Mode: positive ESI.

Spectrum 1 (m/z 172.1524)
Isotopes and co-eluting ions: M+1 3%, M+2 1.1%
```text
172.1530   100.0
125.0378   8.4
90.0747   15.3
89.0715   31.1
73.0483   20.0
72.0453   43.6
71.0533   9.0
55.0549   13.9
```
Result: Ion C9H19N2O+, likely [M+H]+ of C9H18N2O; structure open. The selected precursor is its M+1 isotope peak. Confidence 0.85. It comes off at 3.0 min.

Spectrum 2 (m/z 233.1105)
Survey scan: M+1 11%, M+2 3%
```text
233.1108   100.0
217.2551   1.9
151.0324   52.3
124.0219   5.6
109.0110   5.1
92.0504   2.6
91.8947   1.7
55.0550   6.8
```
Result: Likely N-Cyclohexyl-1,3-benzothiazol-2-amine, c1ccc2sc(NC3CCCCC3)nc2c1 (C13H16N2S, [M+H]+). Likely class: Benzothiazoles. Confidence 0.77. It comes off at 3.0 min.
Peak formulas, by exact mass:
- 55.0550 C4H7+
- 92.0504 C6H6N+
- 109.0110 C6H5S+
- 124.0219 C6H6NS+
- 151.0324 C7H7N2S+ (piece *Nc1nc2ccccc2s1)
- 233.1108 C13H17N2S+ (precursor)
Possible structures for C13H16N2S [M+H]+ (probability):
- N-Cyclohexyl-1,3-benzothiazol-2-amine, c1ccc2sc(NC3CCCCC3)nc2c1: 77%
- none of these: 23%

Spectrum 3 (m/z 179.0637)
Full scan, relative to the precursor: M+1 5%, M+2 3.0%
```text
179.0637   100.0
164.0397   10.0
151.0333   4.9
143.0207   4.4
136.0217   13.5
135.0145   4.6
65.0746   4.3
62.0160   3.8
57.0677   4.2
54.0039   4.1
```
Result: Tentative composition C9H11N2S+. This spectrum alone may not be enough to confirm it. Confidence 0.84. It comes off at 3.2 min.
Peak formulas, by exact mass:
- 135.0145 C7H5NS+•
- 136.0217 C7H6NS+ (C2H5N lost)
- 151.0333 C7H7N2S+ (C2H4 lost)
- 164.0397 C8H8N2S+•
- 179.0637 C9H11N2S+ (precursor)
Possible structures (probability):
- N,N-dimethyl-1,3-benzothiazol-2-amine, CN(C)c1nc2ccccc2s1 as [M+H]+: 13%
- N,N-dimethyl-1,3-benzothiazol-1-ium-1-amine, CN(C)[s+]1cnc2ccccc21 as [M]+: 4%
- none of these: 83%

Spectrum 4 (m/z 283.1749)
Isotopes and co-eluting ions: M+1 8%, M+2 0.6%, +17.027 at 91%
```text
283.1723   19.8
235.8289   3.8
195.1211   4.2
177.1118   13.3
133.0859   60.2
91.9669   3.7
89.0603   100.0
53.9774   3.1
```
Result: Likely Hexaethylene glycol, OCCOCCOCCOCCOCCOCCO (C12H26O7, [M+H]+). Likely class: Organooxygen compounds. Confidence 0.83. It comes off at 3.2 min.
Peak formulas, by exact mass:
- 89.0603 C4H9O2+ (piece *CCOCCO)
- 133.0859 C6H13O3+ (piece *CCOCCOCCO)
- 177.1118 C8H17O4+ (piece *CCOCCOCCOCCO)
Possible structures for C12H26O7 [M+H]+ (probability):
- Hexaethylene glycol, OCCOCCOCCOCCOCCOCCO: 83%
- none of these: 17%

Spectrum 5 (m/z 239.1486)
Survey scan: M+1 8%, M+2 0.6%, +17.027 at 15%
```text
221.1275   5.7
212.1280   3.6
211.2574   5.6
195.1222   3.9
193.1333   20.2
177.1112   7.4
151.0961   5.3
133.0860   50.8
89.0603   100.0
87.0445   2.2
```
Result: [M+H]+ of C10H22O6; best candidate, uncertain: pentaethylene glycol, OCCOCCOCCOCCOCCO. A better scan would help confirm this. Confidence 0.56. It comes off at 3.3 min.
Peak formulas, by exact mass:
- 89.0603 C4H9O2+
- 133.0860 C6H13O3+
- 151.0961 C6H15O4+ (C4H8O2 lost)
Possible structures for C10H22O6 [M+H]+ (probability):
- pentaethylene glycol, OCCOCCOCCOCCOCCO: 56%
- none of these: 44%

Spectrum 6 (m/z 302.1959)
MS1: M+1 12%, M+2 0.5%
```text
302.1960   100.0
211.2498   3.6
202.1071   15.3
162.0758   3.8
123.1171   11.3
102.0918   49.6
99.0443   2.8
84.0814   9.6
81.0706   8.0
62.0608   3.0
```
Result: [M+H]+ of C15H27NO5; a weak lead is CC1(C)CC(OC(=O)CCC(=O)O)CC(C)(C)N1CCO or something close to it. Confidence 0.50. It comes off at 3.3 min.
Peak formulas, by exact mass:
- 62.0608 C2H8NO+
- 81.0706 C6H9+
- 84.0814 C5H10N+
- 99.0443 C5H7O2+
- 102.0918 C5H12NO+
- 123.1171 C9H15+
- 162.0758 C6H12NO4+
- 202.1071 C9H16NO4+
- 302.1960 C15H28NO5+ (precursor)
Possible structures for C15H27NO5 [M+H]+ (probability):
- CC1(C)CC(O)CC(C)(C)N1CCOC(=O)CCC(=O)O: 30%
- CC1(C)CC(OC(=O)CCC(=O)O)CC(C)(C)N1CCO: 30%
- none of these: 40%

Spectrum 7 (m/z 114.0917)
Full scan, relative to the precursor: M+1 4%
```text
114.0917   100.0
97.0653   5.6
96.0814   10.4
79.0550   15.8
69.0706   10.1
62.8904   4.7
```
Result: Ion C6H12NO+, likely [M+H]+ of C6H11NO; structure open. Confidence 0.77. It comes off at 3.4 min.
Peak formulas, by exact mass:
- 69.0706 C5H9+ (CH3NO lost)
- 79.0550 C6H7+ (H2O + NH3 lost)
- 96.0814 C6H10N+ (H2O lost)
- 97.0653 C6H9O+ (NH3 lost)
- 114.0917 C6H12NO+ (precursor)
Possible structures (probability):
- Caprolactam, OC1=NCCCCC1 as [M+H]+: 32%
- Aminocaproic acid, NCCCCCC(=O)O as [M+H-H2O]+: 18%
- Cyclohexanone oxime, ON=C1CCCCC1 as [M+H]+: 4%
- none of these: 46%

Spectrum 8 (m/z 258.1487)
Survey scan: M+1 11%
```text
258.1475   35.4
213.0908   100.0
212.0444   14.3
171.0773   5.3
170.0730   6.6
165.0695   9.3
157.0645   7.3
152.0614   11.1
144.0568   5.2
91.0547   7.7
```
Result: Tentative composition C16H20NO2+. Confidence 0.79. It comes off at 3.4 min.
Peak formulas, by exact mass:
- 91.0547 C7H7+
- 152.0614 C12H8+•
- 157.0645 C11H9O+
- 165.0695 C13H9+ (C3H11NO2 lost)
- 213.0908 C14H13O2+ (C2H7N lost)
- 258.1475 C16H20NO2+ (precursor)

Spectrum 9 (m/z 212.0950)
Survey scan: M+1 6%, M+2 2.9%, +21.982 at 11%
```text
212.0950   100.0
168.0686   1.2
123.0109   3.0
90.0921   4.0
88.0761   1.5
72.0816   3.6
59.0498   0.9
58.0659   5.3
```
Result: Ion formula C7H18NO4S+; adduct and structure open. Likely class: Organic sulfonic acids and derivatives. Confidence 1.00. It comes off at 4.1 min.
Peak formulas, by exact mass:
- 58.0659 C3H8N+
- 59.0498 C3H7O+
- 72.0816 C4H10N+
- 88.0761 C4H10NO+
- 90.0921 C4H12NO+
- 123.0109 C3H7O3S+ (C4H11NO lost)
- 168.0686 C5H14NO3S+ (C2H4O lost)
- 212.0950 C7H18NO4S+ (precursor)
Possible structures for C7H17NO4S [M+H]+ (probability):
- C[N+](C)(CCO)CCCS(=O)(=O)[O-]: 30%
- none of these: 70%

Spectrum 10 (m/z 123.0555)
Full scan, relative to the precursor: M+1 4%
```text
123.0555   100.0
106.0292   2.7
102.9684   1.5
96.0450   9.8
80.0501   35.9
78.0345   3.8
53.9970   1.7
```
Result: Likely Nicotinamide, NC(=O)c1cccnc1 (C6H6N2O, [M+H]+). Likely class: Pyridines and derivatives. Confidence 0.89. It comes off at 4.3 min.
Peak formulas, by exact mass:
- 53.9970 C2NO+ (C4H7N lost)
- 78.0345 C5H4N+ (CH3NO lost)
- 80.0501 C5H6N+ (HNCO lost)
- 96.0450 C5H6NO+ (HCN lost)
- 106.0292 C6H4NO+ (NH3 lost)
- 123.0555 C6H7N2O+ (precursor)
Possible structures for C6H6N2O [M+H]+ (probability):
- Nicotinamide, NC(=O)c1cccnc1: 89%
- none of these: 11%

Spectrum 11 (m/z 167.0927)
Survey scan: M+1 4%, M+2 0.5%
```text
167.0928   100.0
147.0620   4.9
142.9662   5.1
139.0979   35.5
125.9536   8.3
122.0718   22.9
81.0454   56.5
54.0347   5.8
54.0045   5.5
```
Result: [M+H]+ of C7H10N4O; best candidate, uncertain: 4-amino-5-formamidomethyl-2-methylpyrimidine, Cc1ncc(CNC=O)c(N)n1. Likely class: Diazines. Confidence 0.64. It comes off at 4.4 min.
Peak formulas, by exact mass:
- 54.0347 C3H4N+
- 81.0454 C4H5N2+ (C3H6N2O lost)
- 122.0718 C6H8N3+ (CH3NO lost)
- 139.0979 C6H11N4+ (CO lost)
- 167.0928 C7H11N4O+ (precursor)
Possible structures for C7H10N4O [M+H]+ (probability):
- 4-amino-5-formamidomethyl-2-methylpyrimidine, Cc1ncc(CNC=O)c(N)n1: 64%
- none of these: 36%

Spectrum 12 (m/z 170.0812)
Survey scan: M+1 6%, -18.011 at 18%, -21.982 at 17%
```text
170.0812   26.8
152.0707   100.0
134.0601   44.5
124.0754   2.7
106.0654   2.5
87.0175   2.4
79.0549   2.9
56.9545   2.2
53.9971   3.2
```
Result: Likely pyridoxine, Cc1ncc(CO)c(CO)c1O (C8H11NO3, [M+H]+). Likely class: Pyridines and derivatives. Confidence 0.88. It comes off at 5.0 min.
Peak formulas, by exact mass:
- 134.0601 C8H8NO+ (2 H2O lost)
- 152.0707 C8H10NO2+ (H2O lost)
- 170.0812 C8H12NO3+ (precursor)
Possible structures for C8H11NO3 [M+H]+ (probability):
- pyridoxine, Cc1ncc(CO)c(CO)c1O: 88%
- none of these: 12%

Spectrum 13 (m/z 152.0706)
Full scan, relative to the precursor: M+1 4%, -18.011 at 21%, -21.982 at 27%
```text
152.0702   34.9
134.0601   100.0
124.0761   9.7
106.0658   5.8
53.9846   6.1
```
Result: Ion C8H10NO2+, likely [M+H]+ of C8H9NO2; structure open. Confidence 0.82. It comes off at 5.1 min.
Peak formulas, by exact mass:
- 106.0658 C7H8N+ (CH2O2 lost)
- 124.0761 C7H10NO+ (CO lost)
- 134.0601 C8H8NO+ (H2O lost)
- 152.0702 C8H10NO2+ (precursor)
Possible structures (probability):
- N-Methylanthranilic Acid, CNc1ccccc1C(=O)O as [M+H]+: 27%
- pyridoxine, Cc1ncc(CO)c(CO)c1O as [M+H-H2O]+: 6%
- 2-Amino-3-methylbenzoic acid, Cc1cccc(C(=O)O)c1N as [M+H]+: 3%
- none of these: 64%

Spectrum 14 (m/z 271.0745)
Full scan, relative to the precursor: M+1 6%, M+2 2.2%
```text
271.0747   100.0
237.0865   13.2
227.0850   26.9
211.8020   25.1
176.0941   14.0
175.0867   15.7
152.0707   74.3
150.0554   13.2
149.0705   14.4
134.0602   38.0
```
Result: [M+H]+ of C11H14N2O4S; best candidate, uncertain: Cc1ncc(CO)c(C2NC(C(=O)O)CS2)c1O. Confidence 0.54. It comes off at 5.1 min.
Peak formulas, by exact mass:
- 134.0602 C8H8NO+
- 149.0705 C8H9N2O+
- 150.0554 C8H8NO2+
- 152.0707 C8H10NO2+
- 175.0867 C10H11N2O+ (CH4O3S lost)
- 176.0941 C10H12N2O+•
- 227.0850 C10H15N2O2S+ (CO2 lost)
- 271.0747 C11H15N2O4S+ (precursor)
Possible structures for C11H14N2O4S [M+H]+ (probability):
- Cc1ncc(CO)c(C2NC(C(=O)O)CS2)c1O: 54%
- Cc1ncc(CO)c(C=NC(CS)C(=O)O)c1O (in silico): 7%
- none of these: 39%

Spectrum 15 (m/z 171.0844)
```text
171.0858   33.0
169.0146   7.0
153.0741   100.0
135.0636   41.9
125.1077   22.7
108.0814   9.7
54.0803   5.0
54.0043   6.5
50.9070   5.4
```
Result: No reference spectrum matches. No formula scored well. Losses from the precursor: H2O to 153.0741, 2 H2O to 135.0636. The spectrum may be mixed. It comes off at 5.2 min.

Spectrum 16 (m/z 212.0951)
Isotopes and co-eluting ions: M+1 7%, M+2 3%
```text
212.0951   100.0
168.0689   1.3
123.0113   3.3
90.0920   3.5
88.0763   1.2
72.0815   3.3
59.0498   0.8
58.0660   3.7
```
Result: Ion formula C7H18NO4S+; adduct and structure open. Confidence 1.00. It comes off at 5.4 min.
Peak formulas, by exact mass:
- 58.0660 C3H8N+
- 59.0498 C3H7O+
- 72.0815 C4H10N+
- 88.0763 C4H10NO+
- 90.0920 C4H12NO+
- 123.0113 C3H7O3S+ (C4H11NO lost)
- 168.0689 C5H14NO3S+ (C2H4O lost)
- 212.0951 C7H18NO4S+ (precursor)
Possible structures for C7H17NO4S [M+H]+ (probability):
- C[N+](C)(CCO)CCCS(=O)(=O)[O-]: 30%
- none of these: 70%

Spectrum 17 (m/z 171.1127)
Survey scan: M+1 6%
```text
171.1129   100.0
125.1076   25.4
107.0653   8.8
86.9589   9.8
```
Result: Ion C8H15N2O2+, likely [M+H]+ of C8H14N2O2; structure open. Likely class: Carboxylic acids and derivatives. Confidence 0.77. It comes off at 5.6 min.
Peak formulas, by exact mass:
- 125.1076 C7H13N2+ (CH2O2 lost)
- 171.1129 C8H15N2O2+ (precursor)
Possible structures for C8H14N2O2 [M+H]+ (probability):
- O=C(O)C1NCCN2CCCC12: 7%
- dimethyl hex-3-enediimidate, COC(=N)CC=CCC(=N)OC: 5%
- none of these: 88%

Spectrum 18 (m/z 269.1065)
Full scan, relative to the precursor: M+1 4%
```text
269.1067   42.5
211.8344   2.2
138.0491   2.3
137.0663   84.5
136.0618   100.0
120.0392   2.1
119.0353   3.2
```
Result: Ion formula C10H14N5O4+; adduct and structure open. The selected precursor is its M+1 isotope peak. Confidence 0.95. It comes off at 5.7 min.

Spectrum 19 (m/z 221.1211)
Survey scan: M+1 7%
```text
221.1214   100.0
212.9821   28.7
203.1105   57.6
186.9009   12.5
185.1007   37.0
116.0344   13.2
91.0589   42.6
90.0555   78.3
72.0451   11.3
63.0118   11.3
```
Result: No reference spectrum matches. No formula scored well. Losses from the precursor: H2O to 203.1105, 2 H2O to 185.1007. It comes off at 6.1 min.

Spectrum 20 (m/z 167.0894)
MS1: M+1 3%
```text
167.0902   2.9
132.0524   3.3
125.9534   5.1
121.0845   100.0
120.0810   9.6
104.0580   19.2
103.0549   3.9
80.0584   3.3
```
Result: Ion formula C9H12NO2+; adduct and structure open. The selected precursor is its M+1 isotope peak. It comes off at 6.7 min.

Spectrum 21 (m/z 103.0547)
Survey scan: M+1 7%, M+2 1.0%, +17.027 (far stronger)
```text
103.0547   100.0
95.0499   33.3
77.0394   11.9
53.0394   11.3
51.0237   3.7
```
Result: Ion formula C8H7+; adduct and structure open. It comes off at 6.7 min.

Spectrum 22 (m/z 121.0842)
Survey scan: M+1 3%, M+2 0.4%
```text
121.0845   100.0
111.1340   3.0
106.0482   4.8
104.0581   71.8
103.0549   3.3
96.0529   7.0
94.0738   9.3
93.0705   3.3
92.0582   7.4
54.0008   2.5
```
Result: Tentative composition C8H10N+. The selected precursor is its M+1 isotope peak. It comes off at 6.8 min.

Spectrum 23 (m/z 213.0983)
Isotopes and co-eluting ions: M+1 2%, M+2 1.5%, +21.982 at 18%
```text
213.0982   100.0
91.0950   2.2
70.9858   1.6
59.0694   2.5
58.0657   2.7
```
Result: Ion formula C7H18NO4S+; adduct and structure open. The selected precursor is its M+1 isotope peak. It comes off at 6.8 min.

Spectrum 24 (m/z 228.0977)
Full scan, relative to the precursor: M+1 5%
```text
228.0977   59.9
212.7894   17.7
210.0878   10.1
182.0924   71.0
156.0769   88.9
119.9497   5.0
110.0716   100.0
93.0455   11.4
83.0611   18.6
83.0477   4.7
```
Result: Likely 2-(1-carboxyethylamino)-3-(1H-imidazol-5-yl)propanoic acid, CC(NC(Cc1cnc[nH]1)C(=O)O)C(=O)O or a close isomer (C9H13N3O4, [M+H]+). Likely class: Carboxylic acids and derivatives. Confidence 0.79. It comes off at 7.1 min.
Peak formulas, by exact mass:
- 83.0611 C4H7N2+
- 93.0455 C5H5N2+
- 110.0716 C5H8N3+
- 156.0769 C6H10N3O2+ (C3H4O2 lost)
- 182.0924 C8H12N3O2+ (CH2O2 lost)
- 210.0878 C9H12N3O3+ (H2O lost)
- 228.0977 C9H14N3O4+ (precursor)

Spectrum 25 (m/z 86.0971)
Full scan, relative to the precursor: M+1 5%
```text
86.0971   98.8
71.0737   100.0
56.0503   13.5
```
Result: Tentative composition C5H12N+. Confidence 0.84. It comes off at 7.2 min.
Peak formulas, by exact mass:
- 56.0503 C3H6N+ (C2H6 lost)
- 86.0971 C5H12N+ (precursor)
Possible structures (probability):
- n,n,n-trimethylethenaminium, C=C[N+](C)(C)C as [M]+: 17%
- diethyl(methanidylidene)azanium, [CH-]=[N+](CC)CC as [M+H]+: 7%
- N-ethenyl-N-methylethanamine, C=CN(C)CC as [M+H]+: 3%
- none of these: 73%

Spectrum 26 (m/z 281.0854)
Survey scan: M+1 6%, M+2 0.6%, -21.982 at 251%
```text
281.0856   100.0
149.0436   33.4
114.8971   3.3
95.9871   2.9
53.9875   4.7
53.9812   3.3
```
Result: Ion C9H14N4NaO5+, likely [M+Na]+ of C9H14N4O5; structure open. Confidence 0.77. It comes off at 7.3 min.
Peak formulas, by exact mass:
- 149.0436 C4H6N4NaO+
- 281.0856 C9H14N4NaO5+ (precursor)
Possible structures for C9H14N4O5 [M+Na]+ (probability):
- Acadesine, NC(=O)c1ncn(C2OC(CO)C(O)C2O)c1N: 44%
- none of these: 56%

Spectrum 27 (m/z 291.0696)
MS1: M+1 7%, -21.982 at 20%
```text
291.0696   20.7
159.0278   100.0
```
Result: Tentative composition C10H12N4NaO5+. Confidence 0.55. It comes off at 7.5 min.
Peak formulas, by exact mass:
- 159.0278 C5H4N4NaO+
- 291.0696 C10H12N4NaO5+ (precursor)
Possible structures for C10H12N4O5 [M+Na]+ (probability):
- Inosine, O=c1nc[nH]c2c1ncn2C1OC(CO)C(O)C1O: 38%
- none of these: 62%

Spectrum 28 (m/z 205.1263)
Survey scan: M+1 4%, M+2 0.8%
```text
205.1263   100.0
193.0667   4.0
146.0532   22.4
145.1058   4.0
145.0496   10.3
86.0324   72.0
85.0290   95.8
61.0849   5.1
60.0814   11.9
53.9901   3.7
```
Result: Ion formula C9H18NO4+; adduct and structure open. The selected precursor is its M+1 isotope peak. Confidence 0.98. It comes off at 7.5 min.

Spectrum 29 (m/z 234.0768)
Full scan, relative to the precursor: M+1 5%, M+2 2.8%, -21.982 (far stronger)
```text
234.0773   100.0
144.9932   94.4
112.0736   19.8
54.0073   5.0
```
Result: Tentative composition C7H17NNaO4S+. Confidence 0.84. It comes off at 8.0 min.
Peak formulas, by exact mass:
- 112.0736 C4H11NNaO+
- 144.9932 C3H6NaO3S+ (C4H11NO lost)
- 234.0773 C7H17NNaO4S+ (precursor)
Possible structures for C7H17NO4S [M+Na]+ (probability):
- C[N+](C)(CCO)CCCS(=O)(=O)[O-]: 11%
- none of these: 89%

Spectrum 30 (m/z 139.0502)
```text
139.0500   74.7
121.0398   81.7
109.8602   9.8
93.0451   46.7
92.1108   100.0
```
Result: Ion C6H7N2O2+, likely [M+H]+ of C6H6N2O2; structure open. Confidence 0.77. The spectrum may be mixed. It comes off at 8.1 min.
Peak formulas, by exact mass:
- 93.0451 C5H5N2+ (CH2O2 lost)
- 121.0398 C6H5N2O+ (H2O lost)
- 139.0500 C6H7N2O2+ (precursor)
Possible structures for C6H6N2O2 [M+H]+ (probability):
- Urocanic acid, O=C(O)C=Cc1cnc[nH]1: 44%
- 2-aminonicotinic acid, Nc1ncccc1C(=O)O: 7%
- 4-aminonicotinic acid, Nc1ccncc1C(=O)O: 5%
- none of these: 44%

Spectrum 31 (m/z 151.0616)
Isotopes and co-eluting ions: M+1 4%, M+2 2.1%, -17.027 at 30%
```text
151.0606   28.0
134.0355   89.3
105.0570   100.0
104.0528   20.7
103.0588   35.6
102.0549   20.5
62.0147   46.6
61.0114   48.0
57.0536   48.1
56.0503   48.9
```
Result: Ion formula C5H12NO2S+; adduct and structure open. The selected precursor is its M+1 isotope peak. It comes off at 8.1 min.

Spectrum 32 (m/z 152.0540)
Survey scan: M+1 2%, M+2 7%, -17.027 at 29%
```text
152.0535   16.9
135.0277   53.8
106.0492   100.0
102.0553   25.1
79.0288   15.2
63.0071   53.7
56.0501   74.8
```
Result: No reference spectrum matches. No formula scored well. Losses from the precursor: NH3 to 135.0277, CH2O2 to 106.0492. It comes off at 8.1 min.

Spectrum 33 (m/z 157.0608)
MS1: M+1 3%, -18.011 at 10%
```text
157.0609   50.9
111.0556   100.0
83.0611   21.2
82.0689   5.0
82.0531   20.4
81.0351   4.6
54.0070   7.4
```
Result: Likely O=C(O)C(O)Cc1c[nH]cn1 (C6H8N2O3, [M+H]+). Likely class: Azoles. Confidence 0.80. It comes off at 8.3 min.
Peak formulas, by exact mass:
- 83.0611 C4H7N2+ (piece *Cc1c[nH]cn1)
- 111.0556 C5H7N2O+ (CH2O2 lost)
- 157.0609 C6H9N2O3+ (precursor)
Possible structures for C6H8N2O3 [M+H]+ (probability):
- O=C(O)C(O)Cc1c[nH]cn1: 80%
- none of these: 20%

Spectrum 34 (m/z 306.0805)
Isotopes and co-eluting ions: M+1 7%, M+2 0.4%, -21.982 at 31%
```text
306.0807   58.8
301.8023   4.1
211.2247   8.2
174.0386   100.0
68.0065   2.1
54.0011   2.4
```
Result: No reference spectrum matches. No formula scored well. Losses from the precursor: C5H8O4 to 174.0386. It comes off at 9.0 min.

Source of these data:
Sample origin: Homo sapiens
Acquired on: Thermo Q Exactive HF hybrid Orbitrap
Study design: Pancreatic cancer cells were treated with the glutamine antagonist DON or vehicle to test how broad glutamine antagonism affects metabolism. Lipidomics of treated cells examined changes in membrane lipids.
Sample: treatment: vehicle (PBS); material: cultured PDAC cells; chromatography: HILIC; WatersTM CSH-C18 (2.1 x100 mm, 1.7 μm)
Dataset: Targeting Pancreatic Cancer Metabolic Dependencies through Glutamine Antagonism (Lipidomics-human)
